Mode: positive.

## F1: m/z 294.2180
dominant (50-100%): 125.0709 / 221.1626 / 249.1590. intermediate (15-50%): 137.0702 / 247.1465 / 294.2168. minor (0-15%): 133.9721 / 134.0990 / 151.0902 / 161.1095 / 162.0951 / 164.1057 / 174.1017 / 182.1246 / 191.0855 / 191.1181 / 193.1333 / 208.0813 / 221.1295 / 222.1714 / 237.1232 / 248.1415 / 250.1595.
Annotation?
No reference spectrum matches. No confident formula. Precursor loses C2H7N to 249.1590. Fragments with one fitting formula: 137.0702 C7H9N2O+, 125.0709 C6H9N2O+. It comes off at 684 s.

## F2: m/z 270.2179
dominant (50-100%): 168.1019 [C9H14NO2+] / 225.1591 [C12H21N2O2+] / 226.1419. intermediate (15-50%): 140.1061 [C8H14NO+] / 169.0840 / 224.1295. minor (0-15%): 97.0626 / 98.0607 / 123.1006 / 126.0905 [C7H12NO+] / 139.0749 [C8H11O2+] / 141.0891 / 148.0852 / 167.0721 / 167.1196 / 178.1246 / 179.1208 / 180.1144 / 183.1111 [C9H15N2O2+] / 189.1118 / 196.1399 / 207.1255 / 207.1491 [C12H19N2O+] / 210.1168 / 230.1407 / 254.2447 / 270.2201.
What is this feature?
Ion formula probably C14H28N3O2+. (p = 0.86). It comes off at 686 s.

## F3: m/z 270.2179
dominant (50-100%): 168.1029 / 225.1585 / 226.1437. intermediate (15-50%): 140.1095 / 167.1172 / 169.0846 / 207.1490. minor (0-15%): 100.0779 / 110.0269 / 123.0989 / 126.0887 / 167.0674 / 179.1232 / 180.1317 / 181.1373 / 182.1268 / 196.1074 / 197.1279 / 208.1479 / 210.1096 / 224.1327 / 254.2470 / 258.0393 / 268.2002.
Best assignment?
Ion formula probably C14H28N3O2+. This scan alone may not settle the call. It comes off at 716 s.

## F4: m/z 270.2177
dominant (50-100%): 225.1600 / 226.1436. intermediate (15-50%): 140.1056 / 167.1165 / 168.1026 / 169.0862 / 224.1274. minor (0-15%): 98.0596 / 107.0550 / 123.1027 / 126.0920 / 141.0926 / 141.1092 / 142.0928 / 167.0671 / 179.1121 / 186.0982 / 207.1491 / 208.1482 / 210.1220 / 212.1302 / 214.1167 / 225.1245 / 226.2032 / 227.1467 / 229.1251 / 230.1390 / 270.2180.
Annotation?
Ion formula probably C14H28N3O2+. This scan alone may not settle the call. It comes off at 779 s.

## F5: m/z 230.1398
dominant (50-100%): 124.0872 [C6H10N3+] / 230.1394. intermediate (15-50%): 148.0871 [C8H10N3+] / 149.0866. minor (0-15%): 100.9611 / 107.0598 [C6H7N2+] / 108.0651 / 112.0878 / 116.9759 / 118.9673 / 119.9721 / 120.9741 / 125.0912 / 150.0836 / 154.9739 / 155.9715 / 159.9661 / 168.0620 / 172.0882 / 176.0570 / 177.9579 / 178.9547 / 181.0930 / 182.0260 / 184.9571 / 189.1118 [C10H13N4+] / 190.1145 / 215.9404.
Identity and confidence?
Ion formula probably C12H16N5+. This scan alone may not settle the call. (p = 0.69). It comes off at 788 s.

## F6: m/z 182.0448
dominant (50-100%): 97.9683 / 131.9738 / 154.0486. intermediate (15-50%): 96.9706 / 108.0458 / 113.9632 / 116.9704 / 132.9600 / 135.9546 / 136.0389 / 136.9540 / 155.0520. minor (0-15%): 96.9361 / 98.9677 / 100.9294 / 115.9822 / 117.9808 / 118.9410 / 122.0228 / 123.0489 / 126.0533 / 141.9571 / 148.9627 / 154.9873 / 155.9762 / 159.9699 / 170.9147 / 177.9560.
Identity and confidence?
Ion formula C8H8NO4+; adduct and structure open. This scan alone may not settle the call. Some main peaks are unassigned, so the spectrum may be mixed. It comes off at 789 s.

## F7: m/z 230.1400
dominant (50-100%): 230.1404 [C12H16N5+ (precursor)]. intermediate (15-50%): 107.0603 [C6H7N2+] / 124.0857 [C6H10N3+] / 148.0866 [C8H10N3+] / 149.0821 [C7H9N4+]. minor (0-15%): 108.0639 / 120.9658 / 125.0900 / 128.8957 / 130.9741 / 132.9532 / 133.9607 / 147.0940 / 150.0756 / 156.8919 / 160.9701 / 173.0808 [C9H9N4+] / 179.9825 / 181.9734 / 182.9139 / 190.1046 / 210.9161 / 210.9576 / 221.8889 / 224.9901 / 228.0758.
What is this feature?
Ion formula C12H16N5+; adduct and structure open. Likely class: Diazines. This scan alone may not settle the call. (p = 0.98). It comes off at 793 s.

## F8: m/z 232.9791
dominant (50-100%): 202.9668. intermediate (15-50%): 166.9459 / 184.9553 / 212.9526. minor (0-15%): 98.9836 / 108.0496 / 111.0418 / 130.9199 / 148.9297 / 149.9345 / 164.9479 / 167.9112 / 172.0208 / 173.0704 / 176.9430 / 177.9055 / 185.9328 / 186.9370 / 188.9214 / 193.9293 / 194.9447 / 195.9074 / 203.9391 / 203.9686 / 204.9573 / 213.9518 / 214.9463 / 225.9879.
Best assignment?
Reads as inorganic or metal-containing ion. (p = 0.80). It comes off at 836 s.

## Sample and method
Acquired on: maXis
Study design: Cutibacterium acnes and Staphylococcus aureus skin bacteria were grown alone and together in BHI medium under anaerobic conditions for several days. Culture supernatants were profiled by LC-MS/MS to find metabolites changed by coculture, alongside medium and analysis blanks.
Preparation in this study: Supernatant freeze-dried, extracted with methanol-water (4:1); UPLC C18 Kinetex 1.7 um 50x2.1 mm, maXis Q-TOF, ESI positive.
This injection: medium: BHI broth, anaerobic; run type: medium control; extract: methanol-water (4:1); time: day 7
Dataset: C.acnes and S.aureus BHI coculture
